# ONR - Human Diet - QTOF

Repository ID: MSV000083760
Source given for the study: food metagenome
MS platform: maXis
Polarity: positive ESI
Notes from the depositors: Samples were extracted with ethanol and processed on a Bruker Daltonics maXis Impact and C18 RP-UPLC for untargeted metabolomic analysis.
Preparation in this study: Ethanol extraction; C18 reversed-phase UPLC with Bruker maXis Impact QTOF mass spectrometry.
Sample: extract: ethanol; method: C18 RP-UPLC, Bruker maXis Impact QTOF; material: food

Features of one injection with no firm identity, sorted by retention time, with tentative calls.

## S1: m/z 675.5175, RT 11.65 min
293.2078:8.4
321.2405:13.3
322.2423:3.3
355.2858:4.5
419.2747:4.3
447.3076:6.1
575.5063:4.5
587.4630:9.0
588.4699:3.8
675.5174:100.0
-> Ion formula probably C39H72NaO7+.
Peaks: 293.2078 C16H30NaO3+; 321.2405 C18H34NaO3+; 447.3076 C25H44NaO5+; 587.4630 C35H64NaO5+ (loss of C4H8O2); 675.5174 precursor

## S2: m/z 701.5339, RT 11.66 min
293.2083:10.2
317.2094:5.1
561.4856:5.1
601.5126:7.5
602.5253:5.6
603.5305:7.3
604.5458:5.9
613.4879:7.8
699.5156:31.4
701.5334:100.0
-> Ion formula probably C41H74NaO7+. This scan alone may not settle the call.

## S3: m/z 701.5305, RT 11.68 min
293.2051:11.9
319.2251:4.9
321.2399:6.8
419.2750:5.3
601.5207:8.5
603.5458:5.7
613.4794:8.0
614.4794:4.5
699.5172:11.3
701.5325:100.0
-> Ion formula probably C41H74NaO7+. This scan alone may not settle the call. Estimated probability 0.85.
Peaks: 319.2251 C18H32NaO3+; 321.2399 C18H34NaO3+; 419.2750 C23H40NaO5+; 601.5207 C39H69O4+ (loss of C2H5NaO3); 613.4794 C37H66NaO5+ (loss of C4H8O2); 701.5325 precursor

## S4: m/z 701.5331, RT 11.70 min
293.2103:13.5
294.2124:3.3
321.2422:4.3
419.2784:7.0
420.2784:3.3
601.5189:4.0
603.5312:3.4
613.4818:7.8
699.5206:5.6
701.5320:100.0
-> Ion formula probably C41H74NaO7+.
Peaks: 293.2103 C18H29O3+; 321.2422 C20H33O3+; 603.5312 C37H72NaO4+ (loss of C4H2O3); 701.5320 precursor

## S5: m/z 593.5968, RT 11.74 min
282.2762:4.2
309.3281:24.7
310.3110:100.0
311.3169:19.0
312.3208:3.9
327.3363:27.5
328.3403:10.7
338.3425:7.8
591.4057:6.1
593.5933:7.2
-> Likely CCCCCCCCCCCCCCCCCC(=O)NCCNC(=O)CCCCCCCCCCCCCCCCC or a close isomer (C38H76N2O2, [M+H]+). Likely class: Fatty Acyls. Estimated probability 0.75.
Peaks: 310.3110 C20H40NO+; 327.3363 C20H43N2O+; 338.3425 C22H44NO+; 593.5933 precursor
Structure candidates for C38H76N2O2 [M+H]+, most likely first: 0.75 CCCCCCCCCCCCCCCCCC(=O)NCCNC(=O)CCCCCCCCCCCCCCCCC; 0.25 other

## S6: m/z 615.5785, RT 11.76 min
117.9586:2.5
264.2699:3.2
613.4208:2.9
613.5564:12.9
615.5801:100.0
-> Ion formula C38H76N2NaO2+; adduct and structure open. Another ion of the same compound would help confirm this.

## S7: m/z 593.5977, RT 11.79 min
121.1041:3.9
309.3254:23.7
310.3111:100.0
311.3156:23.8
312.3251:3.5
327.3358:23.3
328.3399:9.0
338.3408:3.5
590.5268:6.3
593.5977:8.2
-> Likely CCCCCCCCCCCCCCCCCC(=O)NCCNC(=O)CCCCCCCCCCCCCCCCC or a close isomer (C38H76N2O2, [M+H]+). Likely class: Fatty Acyls. Estimated probability 0.75.
Peaks: 309.3254 C20H41N2+; 310.3111 C20H40NO+; 327.3358 C20H43N2O+; 593.5977 precursor
Structure candidates for C38H76N2O2 [M+H]+, most likely first: 0.75 CCCCCCCCCCCCCCCCCC(=O)NCCNC(=O)CCCCCCCCCCCCCCCCC; 0.25 other

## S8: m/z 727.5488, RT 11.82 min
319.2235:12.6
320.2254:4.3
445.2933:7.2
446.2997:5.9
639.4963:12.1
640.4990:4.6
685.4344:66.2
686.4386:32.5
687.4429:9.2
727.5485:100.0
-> Ion formula probably C43H76NaO7+.

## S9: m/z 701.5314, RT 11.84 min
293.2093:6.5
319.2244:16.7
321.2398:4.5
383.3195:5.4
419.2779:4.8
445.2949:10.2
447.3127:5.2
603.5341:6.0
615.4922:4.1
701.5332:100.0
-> Ion formula probably C41H74NaO7+. This scan alone may not settle the call.

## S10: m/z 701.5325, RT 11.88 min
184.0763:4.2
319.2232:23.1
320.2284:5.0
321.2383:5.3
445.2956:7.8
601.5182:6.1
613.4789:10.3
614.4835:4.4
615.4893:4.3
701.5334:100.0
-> Ion formula probably C41H74NaO7+. This scan alone may not settle the call.

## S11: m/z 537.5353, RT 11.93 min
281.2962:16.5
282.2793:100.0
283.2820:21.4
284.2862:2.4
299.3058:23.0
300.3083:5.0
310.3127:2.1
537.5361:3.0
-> Tentatively N-[2-(hexadecanoylamino)ethyl]hexadecanamide, CCCCCCCCCCCCCCCC(=O)NCCNC(=O)CCCCCCCCCCCCCCC or a related isomer (C34H68N2O2, [M+H]+). Likely class: Fatty Acyls. Estimated probability 0.68.
Peaks: 282.2793 C18H36NO+; 299.3058 C18H39N2O+; 537.5361 precursor
Structure candidates for C34H68N2O2 [M+H]+, most likely first: 0.68 N-[2-(hexadecanoylamino)ethyl]hexadecanamide, CCCCCCCCCCCCCCCC(=O)NCCNC(=O)CCCCCCCCCCCCCCC; 0.32 other

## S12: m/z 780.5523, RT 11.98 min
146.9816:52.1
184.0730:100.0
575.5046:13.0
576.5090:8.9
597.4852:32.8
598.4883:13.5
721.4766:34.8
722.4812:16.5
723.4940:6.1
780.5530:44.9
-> Ion formula probably C42H80NNaO8P+. Likely class: Glycerophospholipids. Estimated probability 0.62.
Peaks: 146.9816 C2H5NaO4P+; 575.5046 C37H67O4+; 721.4766 C39H71NaO8P+ (loss of C3H9N); 723.4940 C39H73NaO8P+ (loss of C3H7N); 780.5530 precursor

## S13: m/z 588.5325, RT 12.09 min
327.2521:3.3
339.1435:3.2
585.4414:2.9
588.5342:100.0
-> Ion formula probably C38H70NO3+. This scan alone may not settle the call.

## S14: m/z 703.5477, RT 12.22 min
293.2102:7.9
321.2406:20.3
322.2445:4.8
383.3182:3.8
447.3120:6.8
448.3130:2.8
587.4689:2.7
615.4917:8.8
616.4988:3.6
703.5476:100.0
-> Ion formula probably C41H76NaO7+.

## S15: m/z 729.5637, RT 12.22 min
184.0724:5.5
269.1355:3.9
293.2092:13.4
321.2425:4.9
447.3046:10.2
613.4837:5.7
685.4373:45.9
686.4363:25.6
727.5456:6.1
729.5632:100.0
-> Ion formula probably C43H78NaO7+. This scan alone may not settle the call.

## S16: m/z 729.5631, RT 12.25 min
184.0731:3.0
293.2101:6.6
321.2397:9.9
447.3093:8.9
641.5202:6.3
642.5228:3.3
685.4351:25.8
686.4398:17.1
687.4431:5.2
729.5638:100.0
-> Ion formula probably C43H78NaO7+. This scan alone may not settle the call.

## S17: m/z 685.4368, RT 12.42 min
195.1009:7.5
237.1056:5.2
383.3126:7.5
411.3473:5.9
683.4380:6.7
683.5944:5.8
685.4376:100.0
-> Reads as siloxane background ion. This scan alone may not settle the call. Estimated probability 0.93.

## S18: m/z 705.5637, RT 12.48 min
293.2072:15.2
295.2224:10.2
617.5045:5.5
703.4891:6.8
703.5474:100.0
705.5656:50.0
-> Candidate ion formulas, none certain: C38H77N2O9+ 0.33.

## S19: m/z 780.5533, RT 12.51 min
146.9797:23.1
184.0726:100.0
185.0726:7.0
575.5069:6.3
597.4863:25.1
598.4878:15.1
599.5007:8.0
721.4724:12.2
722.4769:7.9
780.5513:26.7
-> Ion formula probably C42H80NNaO8P+. Likely class: Glycerophospholipids. Estimated probability 0.62.
Peaks: 599.5007 C37H68NaO4+ (loss of C5H12NO4P); 780.5513 precursor

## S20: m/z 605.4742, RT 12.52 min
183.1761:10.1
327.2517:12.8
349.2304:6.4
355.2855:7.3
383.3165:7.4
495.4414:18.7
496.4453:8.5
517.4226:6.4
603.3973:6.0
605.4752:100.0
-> Ion C35H66NaO6+, likely [M+Na]+ of C35H66O6; structure open. This scan alone may not settle the call. Estimated probability 0.71.
Peaks: 355.2855 C21H39O4+; 383.3165 C23H43O4+; 495.4414 C31H59O4+ (loss of C4H7NaO2); 517.4226 C31H58NaO4+ (loss of C4H8O2); 605.4752 precursor

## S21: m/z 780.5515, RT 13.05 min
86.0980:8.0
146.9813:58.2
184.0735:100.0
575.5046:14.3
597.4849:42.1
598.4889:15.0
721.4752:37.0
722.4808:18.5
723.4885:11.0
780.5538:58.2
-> Ion formula probably C42H80NNaO8P+. Likely class: Glycerophospholipids. Estimated probability 0.62.
Peaks: 146.9813 C2H5NaO4P+; 575.5046 C37H67O4+; 721.4752 C39H71NaO8P+ (loss of C3H9N); 780.5538 precursor

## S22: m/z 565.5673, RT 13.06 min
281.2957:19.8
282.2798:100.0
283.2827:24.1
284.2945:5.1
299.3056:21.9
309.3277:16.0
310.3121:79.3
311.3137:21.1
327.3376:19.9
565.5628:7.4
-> Ion formula probably C36H73N2O2+. This spectrum alone may not be enough to confirm it. Estimated probability 0.83.
Peaks: 281.2957 C18H37N2+; 282.2798 C18H36NO+; 284.2945 C18H38NO+; 299.3056 C18H39N2O+; 327.3376 C20H43N2O+; 565.5628 precursor
Structure candidates for C36H72N2O2 [M+H]+, most likely first: 0.11 N-[2-(hexadecanoylamino)ethyl]octadecanamide, CCCCCCCCCCCCCCCCCC(=O)NCCNC(=O)CCCCCCCCCCCCCCC; 0.05 CCCCCCCCCCCCCCCC(=O)NCCN(CC)C(=O)CCCCCCCCCCCCCCC (in silico); 0.84 other

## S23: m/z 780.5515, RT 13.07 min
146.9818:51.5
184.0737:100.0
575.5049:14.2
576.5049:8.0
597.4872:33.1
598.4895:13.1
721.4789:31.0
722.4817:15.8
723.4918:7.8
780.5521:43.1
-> Ion formula probably C42H80NNaO8P+. Likely class: Glycerophospholipids. Estimated probability 0.62.
Peaks: 146.9818 C2H5NaO4P+; 575.5049 C37H67O4+; 721.4789 C39H71NaO8P+ (loss of C3H9N); 723.4918 C39H73NaO8P+ (loss of C3H7N); 780.5521 precursor

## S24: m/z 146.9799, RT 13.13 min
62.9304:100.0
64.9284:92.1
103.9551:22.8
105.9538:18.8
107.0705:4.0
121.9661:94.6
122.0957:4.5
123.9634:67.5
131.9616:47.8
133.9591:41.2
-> Reads as inorganic or metal-containing ion. Estimated probability 0.80.

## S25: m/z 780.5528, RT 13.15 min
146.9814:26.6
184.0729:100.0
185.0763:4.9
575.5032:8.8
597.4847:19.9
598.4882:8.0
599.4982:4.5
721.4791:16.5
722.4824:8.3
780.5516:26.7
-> Ion formula probably C42H80NNaO8P+. Likely class: Glycerophospholipids. Estimated probability 0.62.
Peaks: 146.9814 C2H5NaO4P+; 721.4791 C39H71NaO8P+ (loss of C3H9N); 780.5516 precursor

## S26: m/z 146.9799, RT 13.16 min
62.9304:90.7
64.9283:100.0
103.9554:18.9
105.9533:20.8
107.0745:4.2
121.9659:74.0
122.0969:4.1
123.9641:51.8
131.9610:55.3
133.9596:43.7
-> Reads as inorganic or metal-containing ion. Estimated probability 0.80.

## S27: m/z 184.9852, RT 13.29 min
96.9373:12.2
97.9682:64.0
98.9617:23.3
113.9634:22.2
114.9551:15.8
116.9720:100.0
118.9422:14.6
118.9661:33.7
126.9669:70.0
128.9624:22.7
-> Reads as inorganic or metal-containing ion. Estimated probability 0.80.

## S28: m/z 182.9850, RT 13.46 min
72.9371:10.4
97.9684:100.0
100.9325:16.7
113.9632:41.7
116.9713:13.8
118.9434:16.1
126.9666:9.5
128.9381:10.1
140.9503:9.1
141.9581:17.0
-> Reads as inorganic or metal-containing ion. Estimated probability 0.80.
